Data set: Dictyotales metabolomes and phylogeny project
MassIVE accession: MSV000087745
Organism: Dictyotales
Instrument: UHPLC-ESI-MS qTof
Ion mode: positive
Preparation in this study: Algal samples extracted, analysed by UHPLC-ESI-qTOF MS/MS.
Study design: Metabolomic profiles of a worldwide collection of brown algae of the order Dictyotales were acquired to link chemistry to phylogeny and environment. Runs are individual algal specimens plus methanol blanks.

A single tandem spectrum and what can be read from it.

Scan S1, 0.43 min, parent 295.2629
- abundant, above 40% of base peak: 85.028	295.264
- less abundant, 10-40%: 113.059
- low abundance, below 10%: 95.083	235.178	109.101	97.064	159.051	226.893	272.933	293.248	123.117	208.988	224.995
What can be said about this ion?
Ion C19H35O2+, likely [M+H]+ of C19H34O2; structure open.
Structure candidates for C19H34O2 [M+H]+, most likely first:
  2-methylpropyl (2E,4E)-3,7,11-trimethyldodeca-2,4-dienoate, CC(C=CCC(C)CCCC(C)C)=CC(=O)OCC(C)C: 0.04
  6-methyl-2-tridecyl-2,3-dihydropyran-4-one, CCCCCCCCCCCCCC1CC(=O)C=C(C)O1: 0.04
  butan-2-yl (2E,4E)-3,7,11-trimethyldodeca-2,4-dienoate, CCC(C)OC(=O)C=C(C)C=CCC(C)CCCC(C)C: 0.03
  none of these: 0.89
